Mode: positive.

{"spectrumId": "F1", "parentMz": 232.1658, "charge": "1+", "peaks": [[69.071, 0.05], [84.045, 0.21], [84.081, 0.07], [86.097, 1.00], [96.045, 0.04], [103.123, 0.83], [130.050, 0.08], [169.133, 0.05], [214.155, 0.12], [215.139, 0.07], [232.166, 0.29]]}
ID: [M+H]+ of C10H21N3O3, probably 2-amino-5-(5-aminopentylamino)-5-oxopentanoic acid, NCCCCCNC(=O)CCC(N)C(=O)O. Likely class: Carboxylic acids and derivatives. (p = 0.73). Elutes at 16.3 min.
Possible structures for C10H21N3O3 [M+H]+ (probability): 2-amino-5-(5-aminopentylamino)-5-oxopentanoic acid, NCCCCCNC(=O)CCC(N)C(=O)O: 0.73; other: 0.27
Fragment ions: 232.166 = C10H22N3O3+ precursor; 215.139 = C10H19N2O3+; 214.155 = C10H20N3O2+; 169.133 = C9H17N2O+; 130.050 = C5H8NO3+; 103.123 = C5H15N2+; 86.097 = C5H12N+; 84.081 = C5H10N+; 84.045 = C4H6NO+; 69.071 = C5H9+

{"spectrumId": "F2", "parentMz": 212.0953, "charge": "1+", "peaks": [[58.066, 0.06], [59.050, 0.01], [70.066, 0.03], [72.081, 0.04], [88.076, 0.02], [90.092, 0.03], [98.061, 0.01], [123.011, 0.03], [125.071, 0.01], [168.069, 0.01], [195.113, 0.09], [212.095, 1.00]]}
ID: C7H18NO4S+; most likely C7H17NO4S as [M+H]+. No structure assigned. Likely class: Organic sulfonic acids and derivatives. (p = 0.73). Elutes at 17.4 min.
Possible structures for C7H17NO4S [M+H]+ (probability): C[N+](C)(CCO)CCCS(=O)(=O)[O-]: 0.26; other: 0.74
Fragment ions: 212.095 = C7H18NO4S+ precursor; 168.069 = C5H14NO3S+; 123.011 = C3H7O3S+; 98.061 = C5H8NO+; 90.092 = C4H12NO+; 88.076 = C4H10NO+; 72.081 = C4H10N+; 70.066 = C4H8N+; 59.050 = C3H7O+; 58.066 = C3H8N+

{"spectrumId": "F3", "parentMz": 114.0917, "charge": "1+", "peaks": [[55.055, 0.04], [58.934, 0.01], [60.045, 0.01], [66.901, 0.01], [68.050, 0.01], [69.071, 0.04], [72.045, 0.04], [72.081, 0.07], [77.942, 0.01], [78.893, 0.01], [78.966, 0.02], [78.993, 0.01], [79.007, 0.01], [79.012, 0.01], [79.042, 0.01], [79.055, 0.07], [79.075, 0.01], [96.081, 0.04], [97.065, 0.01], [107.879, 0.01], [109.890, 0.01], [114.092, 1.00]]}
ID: C6H12NO+; most likely C6H11NO as [M+H]+. No structure assigned. (p = 0.77). Elutes at 17.9 min.
Possible structures for C6H11NO [M+H]+ (probability): Caprolactam, OC1=NCCCCC1: 0.14; Cyclohexanone oxime, ON=C1CCCCC1: 0.03; other: 0.83
Fragment ions: 114.092 = C6H12NO+ precursor; 97.065 = C6H9O+; 96.081 = C6H10N+; 79.055 = C6H7+; 72.081 = C4H10N+; 72.045 = C3H6NO+; 69.071 = C5H9+; 68.050 = C4H6N+; 60.045 = C2H6NO+; 55.055 = C4H7+

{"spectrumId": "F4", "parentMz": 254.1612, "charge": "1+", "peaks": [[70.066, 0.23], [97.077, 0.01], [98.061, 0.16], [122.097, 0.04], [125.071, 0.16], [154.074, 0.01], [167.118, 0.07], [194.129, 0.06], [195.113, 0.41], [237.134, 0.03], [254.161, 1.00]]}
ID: [M+H]+ of C11H19N5O2; a weak lead is Verpacamide A, NC(N)=NCCCC1NC(=O)C2CCCN2C1=O or something close to it. Likely class: Carboxylic acids and derivatives. (p = 0.51). Elutes at 18.0 min.
Possible structures for C11H19N5O2 [M+H]+ (probability): Verpacamide A, NC(N)=NCCCC1NC(=O)C2CCCN2C1=O: 0.38; other: 0.62
Fragment ions: 254.161 = C11H20N5O2+ precursor; 237.134 = C11H17N4O2+; 195.113 = C10H15N2O2+; 194.129 = C10H16N3O+; 167.118 = C9H15N2O+; 125.071 = C6H9N2O+; 122.097 = C8H12N+; 98.061 = C5H8NO+; 70.066 = C4H8N+

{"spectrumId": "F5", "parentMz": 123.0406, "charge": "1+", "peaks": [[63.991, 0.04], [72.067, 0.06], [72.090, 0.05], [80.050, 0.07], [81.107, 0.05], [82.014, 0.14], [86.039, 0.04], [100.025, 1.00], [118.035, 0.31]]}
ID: Likely magnesium adduct ion: MgC4H7N2O+. (p = 0.90). Elutes at 21.2 min.

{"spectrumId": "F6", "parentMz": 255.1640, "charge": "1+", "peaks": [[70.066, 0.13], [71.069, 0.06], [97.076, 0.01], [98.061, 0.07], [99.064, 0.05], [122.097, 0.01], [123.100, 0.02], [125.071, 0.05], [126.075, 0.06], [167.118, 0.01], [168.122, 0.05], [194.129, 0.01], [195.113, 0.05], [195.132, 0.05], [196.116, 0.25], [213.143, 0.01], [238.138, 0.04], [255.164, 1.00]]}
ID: Best ion formula, uncertain: C11H20N5O2+. The selected precursor is its M+1 isotope peak. Elutes at 17.1 min.

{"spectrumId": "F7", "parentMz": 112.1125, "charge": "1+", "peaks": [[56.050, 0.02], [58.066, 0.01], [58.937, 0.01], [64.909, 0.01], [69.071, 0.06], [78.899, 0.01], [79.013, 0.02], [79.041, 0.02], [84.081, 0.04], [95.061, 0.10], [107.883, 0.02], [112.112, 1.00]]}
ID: Best ion formula, uncertain: C7H14N+. Elutes at 18.4 min.

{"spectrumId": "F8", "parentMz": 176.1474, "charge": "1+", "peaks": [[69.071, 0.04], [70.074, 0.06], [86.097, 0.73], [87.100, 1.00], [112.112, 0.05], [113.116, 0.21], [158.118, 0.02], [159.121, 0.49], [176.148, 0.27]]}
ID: Losses from the precursor: NH3 to 159.121. By mass alone: 86.097 C5H12N+. Often a marker: 86.097 (leucine or isoleucine immonium); isomers are possible. Formula: undetermined. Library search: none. Elutes at 18.3 min.

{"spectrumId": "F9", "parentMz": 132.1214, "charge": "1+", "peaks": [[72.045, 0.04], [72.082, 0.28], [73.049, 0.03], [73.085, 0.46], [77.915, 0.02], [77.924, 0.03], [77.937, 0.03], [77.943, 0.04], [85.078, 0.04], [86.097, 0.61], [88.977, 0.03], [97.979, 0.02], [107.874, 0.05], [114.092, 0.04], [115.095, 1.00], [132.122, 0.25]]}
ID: Ion formula C6H15N2O+; adduct and structure open. The selected precursor is its M+1 isotope peak. Elutes at 16.7 min.

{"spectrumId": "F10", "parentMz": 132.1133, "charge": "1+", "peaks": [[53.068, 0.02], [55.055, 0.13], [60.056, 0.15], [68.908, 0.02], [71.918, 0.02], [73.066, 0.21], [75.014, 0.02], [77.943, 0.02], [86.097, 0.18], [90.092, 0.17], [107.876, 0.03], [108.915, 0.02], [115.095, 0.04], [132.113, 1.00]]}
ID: Tentatively 4-Guanidino-1-butanol, N=C(N)NCCCCO (C5H13N3O, [M+H]+). Likely class: Organonitrogen compounds. (p = 0.65). Elutes at 21.4 min.
Possible structures for C5H13N3O [M+H]+ (probability): 4-Guanidino-1-butanol, N=C(N)NCCCCO: 0.65; other: 0.35
Fragment ions: 132.113 = C5H14N3O+ precursor; 90.092 = C4H12NO+; 73.066 = C4H9O+; 55.055 = C4H7+

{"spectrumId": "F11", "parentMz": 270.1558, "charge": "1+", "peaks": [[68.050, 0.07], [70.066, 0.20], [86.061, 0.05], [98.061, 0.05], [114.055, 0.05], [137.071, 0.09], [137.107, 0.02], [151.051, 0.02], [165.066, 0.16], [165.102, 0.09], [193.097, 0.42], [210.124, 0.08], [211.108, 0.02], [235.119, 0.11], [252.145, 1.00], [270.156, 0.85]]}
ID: C11H20N5O3+; most likely C11H19N5O3 as [M+H]+. No structure assigned. (p = 0.89). Elutes at 18.1 min.
Possible structures for C11H19N5O3 [M+H]+ (probability): N=C(N)NCCCC1NC(=O)C2(O)CCCN2C1=O (in silico): 0.16; N=C(N)NCCCC1(O)NC(=O)C2CCCN2C1=O (in silico): 0.03; other: 0.81
Fragment ions: 270.156 = C11H20N5O3+ precursor; 252.145 = C11H18N5O2+; 235.119 = C11H15N4O2+; 210.124 = C10H16N3O2+; 193.097 = C10H13N2O2+; 165.102 = C9H13N2O+; 165.066 = C8H9N2O2+; 137.071 = C7H9N2O+; 114.055 = C5H8NO2+; 98.061 = C5H8NO+; 86.061 = C4H8NO+; 70.066 = C4H8N+; 68.050 = C4H6N+

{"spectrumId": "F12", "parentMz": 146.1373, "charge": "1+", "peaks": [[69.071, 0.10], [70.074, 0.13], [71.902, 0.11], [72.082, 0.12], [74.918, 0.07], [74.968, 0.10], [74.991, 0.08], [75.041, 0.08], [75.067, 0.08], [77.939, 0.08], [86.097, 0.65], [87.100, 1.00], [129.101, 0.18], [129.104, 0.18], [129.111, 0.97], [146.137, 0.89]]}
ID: Losses from the precursor: NH3 to 129.111. Formula: undetermined. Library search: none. Elutes at 18.3 min.

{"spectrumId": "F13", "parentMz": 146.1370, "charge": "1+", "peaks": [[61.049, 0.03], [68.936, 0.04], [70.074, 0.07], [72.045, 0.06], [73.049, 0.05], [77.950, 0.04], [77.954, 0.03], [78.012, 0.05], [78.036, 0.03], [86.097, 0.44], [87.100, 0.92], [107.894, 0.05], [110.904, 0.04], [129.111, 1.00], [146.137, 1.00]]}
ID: Losses from the precursor: NH3 to 129.111. Formula: undetermined. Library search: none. Elutes at 16.8 min.

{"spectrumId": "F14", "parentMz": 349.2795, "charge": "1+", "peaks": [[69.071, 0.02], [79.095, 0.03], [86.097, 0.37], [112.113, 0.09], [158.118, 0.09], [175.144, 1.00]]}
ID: Possibly a dimer of the ion at 175.144. By mass alone: 158.118 C8H16NO2+, 112.113 C7H14N+, 86.097 C5H12N+. Often a marker: 86.097 (leucine or isoleucine immonium); isomers are possible. Formula: undetermined. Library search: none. Elutes at 18.6 min.

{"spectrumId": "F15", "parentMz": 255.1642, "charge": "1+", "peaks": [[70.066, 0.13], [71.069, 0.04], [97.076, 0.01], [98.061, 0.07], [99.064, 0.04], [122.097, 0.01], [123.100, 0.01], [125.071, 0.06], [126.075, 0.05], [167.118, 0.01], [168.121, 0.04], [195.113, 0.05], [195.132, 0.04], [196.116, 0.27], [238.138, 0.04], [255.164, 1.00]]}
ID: Losses from the precursor: NH3 to 238.138. By mass alone: 70.066 C4H8N+. Often a marker: 70.066 (proline immonium); isomers are possible. Tentative formulas, best first: C12H23N4S+ 0.45. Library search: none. Elutes at 18.4 min.

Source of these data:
Source: Homo sapiens
MS platform: Thermo Q Exactive HF hybrid Orbitrap
Sample metadata: time: infancy; clinical group: not peanut allergic (tolerant); material: feces; allergic infant: Tolerant infant; chromatography: HILIC; SeQuant ZIC-pHILIC (150 x 2.1 mm,5um)
Data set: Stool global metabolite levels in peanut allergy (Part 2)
